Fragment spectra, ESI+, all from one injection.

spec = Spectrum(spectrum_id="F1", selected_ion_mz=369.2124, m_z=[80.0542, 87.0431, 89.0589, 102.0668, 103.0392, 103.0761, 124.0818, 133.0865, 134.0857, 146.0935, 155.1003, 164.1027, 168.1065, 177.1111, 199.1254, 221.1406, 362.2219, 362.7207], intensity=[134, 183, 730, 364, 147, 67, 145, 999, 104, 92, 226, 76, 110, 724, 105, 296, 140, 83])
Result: Likely magnesium adduct ion: MgC15H36NO5Cl+. Eluted at 3.2 min.

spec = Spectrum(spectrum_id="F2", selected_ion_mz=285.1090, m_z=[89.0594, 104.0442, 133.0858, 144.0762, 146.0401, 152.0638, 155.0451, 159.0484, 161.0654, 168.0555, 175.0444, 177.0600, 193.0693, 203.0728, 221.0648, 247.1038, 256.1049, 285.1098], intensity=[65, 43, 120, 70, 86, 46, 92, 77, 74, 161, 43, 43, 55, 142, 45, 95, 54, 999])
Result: Tentative composition C15H18NaO4+. This scan alone may not settle the call. Eluted at 2.9 min.

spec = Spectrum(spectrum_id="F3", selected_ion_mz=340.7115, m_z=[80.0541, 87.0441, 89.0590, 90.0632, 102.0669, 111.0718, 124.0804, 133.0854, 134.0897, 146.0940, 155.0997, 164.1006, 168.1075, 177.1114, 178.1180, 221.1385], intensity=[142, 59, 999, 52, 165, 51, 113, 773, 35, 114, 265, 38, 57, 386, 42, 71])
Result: Small ions: 89.0590 C4H9O2+, 87.0441 C4H7O2+. Often a marker: 89.0590 (polyethylene glycol unit); isomers are possible. No formula scored well. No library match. Eluted at 3.1 min.

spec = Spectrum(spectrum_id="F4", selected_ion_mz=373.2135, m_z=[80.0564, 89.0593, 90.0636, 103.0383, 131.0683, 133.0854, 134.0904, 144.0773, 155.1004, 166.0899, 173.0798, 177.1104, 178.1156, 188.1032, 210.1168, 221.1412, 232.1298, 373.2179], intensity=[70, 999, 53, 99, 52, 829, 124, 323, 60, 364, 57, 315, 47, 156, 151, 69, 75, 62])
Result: Likely magnesium adduct ion: MgC11H33N4O8+. Eluted at 3.2 min.

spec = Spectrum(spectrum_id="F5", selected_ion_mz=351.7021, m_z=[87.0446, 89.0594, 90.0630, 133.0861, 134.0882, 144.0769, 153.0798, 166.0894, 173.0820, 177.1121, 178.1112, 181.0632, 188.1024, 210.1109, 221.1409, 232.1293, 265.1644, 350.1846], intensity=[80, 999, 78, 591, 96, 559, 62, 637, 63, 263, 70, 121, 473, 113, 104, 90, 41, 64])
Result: Small ions: 133.0861 C6H13O3+, 89.0594 C4H9O2+, 87.0446 C4H7O2+. Often a marker: 133.0861 (polyethylene glycol unit), 89.0594 (polyethylene glycol unit); isomers are possible. No formula scored well. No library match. Eluted at 3.1 min.

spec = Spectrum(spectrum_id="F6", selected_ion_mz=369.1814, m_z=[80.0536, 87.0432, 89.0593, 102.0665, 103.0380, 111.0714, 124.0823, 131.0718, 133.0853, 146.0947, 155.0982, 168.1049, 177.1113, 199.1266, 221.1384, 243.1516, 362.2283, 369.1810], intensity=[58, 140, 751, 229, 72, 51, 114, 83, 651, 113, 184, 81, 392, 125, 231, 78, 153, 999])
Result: Tentative composition C21H25N2O4+. This scan alone may not settle the call. Eluted at 3.1 min.

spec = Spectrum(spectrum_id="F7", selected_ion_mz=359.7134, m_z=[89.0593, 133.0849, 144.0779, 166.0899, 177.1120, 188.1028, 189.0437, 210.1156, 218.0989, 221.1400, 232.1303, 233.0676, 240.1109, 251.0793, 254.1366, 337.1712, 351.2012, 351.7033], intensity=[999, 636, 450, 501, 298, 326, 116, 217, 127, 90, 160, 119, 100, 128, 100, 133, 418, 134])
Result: Small ions: 89.0593 C4H9O2+. Often a marker: 89.0593 (polyethylene glycol unit); isomers are possible. No formula scored well. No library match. Eluted at 3.1 min.

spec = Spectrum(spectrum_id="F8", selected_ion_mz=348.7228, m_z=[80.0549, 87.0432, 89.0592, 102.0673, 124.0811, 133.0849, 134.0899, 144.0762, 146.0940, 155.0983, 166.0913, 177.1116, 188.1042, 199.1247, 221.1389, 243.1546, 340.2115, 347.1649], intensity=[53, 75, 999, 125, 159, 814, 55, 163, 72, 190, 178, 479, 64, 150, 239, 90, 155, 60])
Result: Small ions: 89.0592 C4H9O2+, 87.0432 C4H7O2+. Often a marker: 89.0592 (polyethylene glycol unit); isomers are possible. No formula scored well. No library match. Eluted at 3.1 min.

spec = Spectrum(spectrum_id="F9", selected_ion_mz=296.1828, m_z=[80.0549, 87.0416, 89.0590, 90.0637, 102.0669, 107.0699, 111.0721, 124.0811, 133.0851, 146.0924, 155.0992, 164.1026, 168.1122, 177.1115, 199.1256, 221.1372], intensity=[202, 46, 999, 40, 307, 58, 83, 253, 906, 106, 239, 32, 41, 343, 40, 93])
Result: Small ions: 107.0699 C4H11O3+, 89.0590 C4H9O2+. Often a marker: 89.0590 (polyethylene glycol unit); isomers are possible. No formula scored well. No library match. Eluted at 3.0 min.

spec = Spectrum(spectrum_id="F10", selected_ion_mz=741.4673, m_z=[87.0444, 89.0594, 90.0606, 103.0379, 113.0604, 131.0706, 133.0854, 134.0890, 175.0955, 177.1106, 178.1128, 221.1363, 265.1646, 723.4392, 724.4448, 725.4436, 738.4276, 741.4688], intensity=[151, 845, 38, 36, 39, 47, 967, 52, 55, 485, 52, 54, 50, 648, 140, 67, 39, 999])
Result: Small ions: 89.0594 C4H9O2+, 87.0444 C4H7O2+. Often a marker: 89.0594 (polyethylene glycol unit); isomers are possible. No formula scored well. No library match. Eluted at 3.2 min.

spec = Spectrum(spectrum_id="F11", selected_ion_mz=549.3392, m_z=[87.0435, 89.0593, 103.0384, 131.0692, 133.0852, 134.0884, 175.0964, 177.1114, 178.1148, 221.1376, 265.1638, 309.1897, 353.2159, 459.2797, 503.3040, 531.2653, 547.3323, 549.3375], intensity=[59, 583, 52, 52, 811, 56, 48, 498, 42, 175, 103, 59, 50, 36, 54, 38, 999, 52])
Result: Small ions: 103.0384 C4H7O3+, 89.0593 C4H9O2+, 87.0435 C4H7O2+. Often a marker: 89.0593 (polyethylene glycol unit); isomers are possible. No formula scored well. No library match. Eluted at 2.9 min.

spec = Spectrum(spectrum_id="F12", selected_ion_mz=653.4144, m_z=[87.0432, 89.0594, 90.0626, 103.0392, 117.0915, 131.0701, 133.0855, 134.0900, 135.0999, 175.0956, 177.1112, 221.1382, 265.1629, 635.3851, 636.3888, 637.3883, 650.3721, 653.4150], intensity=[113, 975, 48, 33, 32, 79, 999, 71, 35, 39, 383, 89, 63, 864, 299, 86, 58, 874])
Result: Small ions: 133.0855 C6H13O3+, 89.0594 C4H9O2+, 87.0432 C4H7O2+. Often a marker: 133.0855 (polyethylene glycol unit), 89.0594 (polyethylene glycol unit); isomers are possible. No formula scored well. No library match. Eluted at 3.1 min.

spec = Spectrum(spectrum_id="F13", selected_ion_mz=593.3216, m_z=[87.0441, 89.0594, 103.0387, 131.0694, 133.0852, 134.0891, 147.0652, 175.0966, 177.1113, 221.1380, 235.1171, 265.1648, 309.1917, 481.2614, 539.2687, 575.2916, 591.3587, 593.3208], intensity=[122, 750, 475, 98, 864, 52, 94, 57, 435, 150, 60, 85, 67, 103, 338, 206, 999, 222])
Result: Small ions: 103.0387 C4H7O3+, 89.0594 C4H9O2+, 87.0441 C4H7O2+. Often a marker: 89.0594 (polyethylene glycol unit); isomers are possible. No formula scored well. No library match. Eluted at 2.9 min.

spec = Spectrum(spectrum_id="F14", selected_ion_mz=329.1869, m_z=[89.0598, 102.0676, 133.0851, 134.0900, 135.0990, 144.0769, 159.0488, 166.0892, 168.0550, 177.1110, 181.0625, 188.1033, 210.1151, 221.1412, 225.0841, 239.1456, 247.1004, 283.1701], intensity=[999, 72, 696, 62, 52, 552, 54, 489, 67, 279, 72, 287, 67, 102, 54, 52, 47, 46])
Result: Small ions: 89.0598 C4H9O2+. Often a marker: 89.0598 (polyethylene glycol unit); isomers are possible. Tentative formulas, best first: C17H30O4P+, score 0.09. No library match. Eluted at 3.0 min.

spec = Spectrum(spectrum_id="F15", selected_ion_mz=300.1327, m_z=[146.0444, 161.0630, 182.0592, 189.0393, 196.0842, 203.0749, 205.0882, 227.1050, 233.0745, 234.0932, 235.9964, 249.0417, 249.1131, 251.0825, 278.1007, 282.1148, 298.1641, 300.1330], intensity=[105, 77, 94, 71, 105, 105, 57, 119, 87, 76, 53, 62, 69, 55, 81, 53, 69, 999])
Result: Tentative composition C11H19ClN7O+. This scan alone may not settle the call. Eluted at 2.9 min.

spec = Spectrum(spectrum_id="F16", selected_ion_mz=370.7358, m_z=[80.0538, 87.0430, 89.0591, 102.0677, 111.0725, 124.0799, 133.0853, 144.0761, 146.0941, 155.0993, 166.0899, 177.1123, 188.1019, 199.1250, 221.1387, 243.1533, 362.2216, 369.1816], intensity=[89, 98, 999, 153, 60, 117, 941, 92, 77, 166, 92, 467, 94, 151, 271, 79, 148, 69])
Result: Small ions: 89.0591 C4H9O2+, 87.0430 C4H7O2+. Often a marker: 89.0591 (polyethylene glycol unit); isomers are possible. No formula scored well. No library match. Eluted at 3.2 min.

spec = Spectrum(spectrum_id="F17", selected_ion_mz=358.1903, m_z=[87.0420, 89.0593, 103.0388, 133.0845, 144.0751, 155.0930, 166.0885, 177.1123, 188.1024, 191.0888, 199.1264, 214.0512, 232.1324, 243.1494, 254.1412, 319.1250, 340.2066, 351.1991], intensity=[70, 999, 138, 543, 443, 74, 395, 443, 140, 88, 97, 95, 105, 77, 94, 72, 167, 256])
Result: Small ions: 103.0388 C4H7O3+, 89.0593 C4H9O2+. Often a marker: 89.0593 (polyethylene glycol unit); isomers are possible. No formula scored well. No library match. Eluted at 3.1 min.

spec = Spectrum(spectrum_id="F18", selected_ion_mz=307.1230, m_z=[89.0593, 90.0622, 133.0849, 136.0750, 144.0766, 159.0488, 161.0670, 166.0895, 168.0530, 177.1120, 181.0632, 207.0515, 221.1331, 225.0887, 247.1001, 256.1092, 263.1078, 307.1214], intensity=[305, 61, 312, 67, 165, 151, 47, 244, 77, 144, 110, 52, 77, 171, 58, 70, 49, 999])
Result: Losses from the precursor: C2H4O2 to 247.1001. Small ions: 89.0593 C4H9O2+. Often a marker: 89.0593 (polyethylene glycol unit); isomers are possible. No formula scored well. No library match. Eluted at 2.9 min.

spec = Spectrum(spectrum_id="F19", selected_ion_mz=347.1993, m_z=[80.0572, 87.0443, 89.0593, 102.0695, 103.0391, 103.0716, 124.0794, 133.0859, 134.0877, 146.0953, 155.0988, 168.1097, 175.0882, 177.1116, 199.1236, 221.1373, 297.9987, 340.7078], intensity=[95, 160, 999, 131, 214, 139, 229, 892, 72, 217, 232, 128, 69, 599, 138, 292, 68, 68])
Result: Small ions: 146.0953 C10H12N+, 133.0859 C6H13O3+, 89.0593 C4H9O2+. Often a marker: 133.0859 (polyethylene glycol unit), 89.0593 (polyethylene glycol unit); isomers are possible. No formula scored well. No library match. Eluted at 3.1 min.

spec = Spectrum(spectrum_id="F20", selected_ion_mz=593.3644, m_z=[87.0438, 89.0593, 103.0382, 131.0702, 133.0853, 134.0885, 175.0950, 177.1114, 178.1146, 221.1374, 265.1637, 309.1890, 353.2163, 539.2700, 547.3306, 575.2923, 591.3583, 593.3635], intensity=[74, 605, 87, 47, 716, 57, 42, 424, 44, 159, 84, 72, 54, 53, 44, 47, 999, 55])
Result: Small ions: 103.0382 C4H7O3+, 89.0593 C4H9O2+, 87.0438 C4H7O2+. Often a marker: 89.0593 (polyethylene glycol unit); isomers are possible. No formula scored well. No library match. Eluted at 3.0 min.

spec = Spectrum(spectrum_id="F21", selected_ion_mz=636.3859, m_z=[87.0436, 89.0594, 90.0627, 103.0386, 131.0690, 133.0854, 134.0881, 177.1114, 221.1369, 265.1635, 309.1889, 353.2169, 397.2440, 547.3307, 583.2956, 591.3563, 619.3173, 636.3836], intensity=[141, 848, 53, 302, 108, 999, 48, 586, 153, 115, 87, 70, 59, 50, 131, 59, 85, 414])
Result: Small ions: 103.0386 C4H7O3+, 89.0594 C4H9O2+, 87.0436 C4H7O2+. Often a marker: 89.0594 (polyethylene glycol unit); isomers are possible. No formula scored well. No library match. Eluted at 3.0 min.

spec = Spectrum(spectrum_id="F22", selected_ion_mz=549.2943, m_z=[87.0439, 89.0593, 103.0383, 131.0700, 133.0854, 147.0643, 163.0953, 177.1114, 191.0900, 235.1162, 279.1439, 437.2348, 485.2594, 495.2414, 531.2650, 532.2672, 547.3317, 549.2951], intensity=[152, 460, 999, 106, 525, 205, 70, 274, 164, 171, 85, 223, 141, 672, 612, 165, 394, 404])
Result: Small ions: 103.0383 C4H7O3+, 89.0593 C4H9O2+, 87.0439 C4H7O2+. Often a marker: 89.0593 (polyethylene glycol unit); isomers are possible. No formula scored well. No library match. Eluted at 2.9 min.

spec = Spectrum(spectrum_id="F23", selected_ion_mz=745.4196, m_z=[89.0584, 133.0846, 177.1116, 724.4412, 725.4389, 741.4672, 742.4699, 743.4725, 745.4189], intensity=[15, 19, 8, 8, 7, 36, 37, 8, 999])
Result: Tentative composition C32H66NaO17+. This scan alone may not settle the call. Eluted at 3.1 min.

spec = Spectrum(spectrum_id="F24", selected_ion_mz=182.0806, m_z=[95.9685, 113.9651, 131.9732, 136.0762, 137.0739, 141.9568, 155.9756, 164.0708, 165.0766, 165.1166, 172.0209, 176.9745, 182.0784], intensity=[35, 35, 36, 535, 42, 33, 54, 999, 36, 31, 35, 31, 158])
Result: Ion C9H12NO3+, likely [M+H]+ of C9H11NO3; structure open. This scan alone may not settle the call. Eluted at 3.0 min.

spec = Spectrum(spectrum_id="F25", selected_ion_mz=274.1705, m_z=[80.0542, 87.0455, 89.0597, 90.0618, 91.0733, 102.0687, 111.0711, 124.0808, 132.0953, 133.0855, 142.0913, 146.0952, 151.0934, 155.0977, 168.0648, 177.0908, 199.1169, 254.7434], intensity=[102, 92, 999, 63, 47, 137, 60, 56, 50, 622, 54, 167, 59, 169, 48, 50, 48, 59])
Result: No formula scored well. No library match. Eluted at 2.9 min.

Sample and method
Species: Homo sapiens
Acquired on: maXis impact HD
Sample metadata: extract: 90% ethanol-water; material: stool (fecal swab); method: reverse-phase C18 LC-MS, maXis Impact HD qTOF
Title: American Gut Phase 1 - Metabolomics
